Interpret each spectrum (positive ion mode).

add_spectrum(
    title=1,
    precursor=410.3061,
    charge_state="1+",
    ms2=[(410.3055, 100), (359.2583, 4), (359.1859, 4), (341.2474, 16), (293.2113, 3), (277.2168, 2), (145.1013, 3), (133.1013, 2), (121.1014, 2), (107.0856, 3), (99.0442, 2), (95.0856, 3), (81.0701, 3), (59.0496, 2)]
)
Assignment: Candidate ion formulas, none certain: C27H40NO2+ 0.69. If C27H40NO2+: fragment formulas: 341.2474 C23H33O2+, 277.2168 C18H29O2+, 145.1013 C11H13+, 133.1013 C10H13+, 121.1014 C9H13+, 107.0856 C8H11+, 99.0442 C5H7O2+, 95.0856 C7H11+, 81.0701 C6H9+, 59.0496 C3H7O+. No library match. RT 4.0 min.

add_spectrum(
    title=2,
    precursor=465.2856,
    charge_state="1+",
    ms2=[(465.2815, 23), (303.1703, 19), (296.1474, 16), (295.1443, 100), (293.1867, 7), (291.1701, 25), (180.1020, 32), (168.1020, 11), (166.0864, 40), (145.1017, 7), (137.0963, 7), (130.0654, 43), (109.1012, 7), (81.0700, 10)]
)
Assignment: Low-mass fragments fit 145.1017 C11H13+, 137.0963 C9H13O+, 130.0654 C9H8N+, 109.1012 C8H13+, 81.0700 C6H9+. Commonly read as 130.0654 (indole methylene), though other structures fit. Candidate ion formulas, none certain: C27H37N4O3+ 0.35. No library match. RT 4.2 min.

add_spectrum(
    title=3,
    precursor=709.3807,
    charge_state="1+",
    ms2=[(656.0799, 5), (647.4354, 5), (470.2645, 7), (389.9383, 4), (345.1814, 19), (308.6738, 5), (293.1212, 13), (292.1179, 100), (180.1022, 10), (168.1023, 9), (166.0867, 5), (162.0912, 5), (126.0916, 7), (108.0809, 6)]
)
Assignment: Low-mass fragments fit 126.0916 C7H12NO+, 108.0809 C7H10N+. Formula: undetermined. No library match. RT 4.2 min.

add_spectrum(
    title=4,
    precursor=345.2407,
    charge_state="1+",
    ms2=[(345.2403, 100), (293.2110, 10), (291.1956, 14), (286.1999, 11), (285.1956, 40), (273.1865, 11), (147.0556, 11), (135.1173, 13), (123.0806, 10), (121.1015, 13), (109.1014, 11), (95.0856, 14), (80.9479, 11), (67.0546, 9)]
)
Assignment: Low-mass fragments fit 135.1173 C10H15+, 123.0806 C8H11O+, 121.1015 C9H13+, 109.1014 C8H13+, 95.0856 C7H11+, 67.0546 C5H7+. Formula: undetermined. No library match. RT 4.4 min.

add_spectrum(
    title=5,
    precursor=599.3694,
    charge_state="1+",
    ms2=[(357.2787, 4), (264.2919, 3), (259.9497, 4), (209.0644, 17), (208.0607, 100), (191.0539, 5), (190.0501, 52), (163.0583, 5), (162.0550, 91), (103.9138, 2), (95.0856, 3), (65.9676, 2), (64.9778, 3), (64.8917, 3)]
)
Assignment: Best ion formula, uncertain: C34H51N2O7+. Estimated probability 0.64. RT 5.3 min.
Annotated peaks: 162.0550: C9H8NO2+; 190.0501: C10H8NO3+; 208.0607: C10H10NO4+; 357.2787: C24H37O2+

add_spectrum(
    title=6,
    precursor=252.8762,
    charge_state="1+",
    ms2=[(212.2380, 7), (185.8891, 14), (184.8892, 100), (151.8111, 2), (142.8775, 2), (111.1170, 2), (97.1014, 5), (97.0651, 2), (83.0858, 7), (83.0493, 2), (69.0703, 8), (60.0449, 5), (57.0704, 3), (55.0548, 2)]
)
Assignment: Formula: undetermined. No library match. RT 7.0 min.

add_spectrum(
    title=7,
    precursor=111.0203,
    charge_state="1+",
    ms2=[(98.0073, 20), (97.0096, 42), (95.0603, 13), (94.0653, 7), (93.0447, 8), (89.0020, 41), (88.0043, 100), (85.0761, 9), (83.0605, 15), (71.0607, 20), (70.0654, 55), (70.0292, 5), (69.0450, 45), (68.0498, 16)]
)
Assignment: Formula: undetermined. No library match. RT 8.2 min.
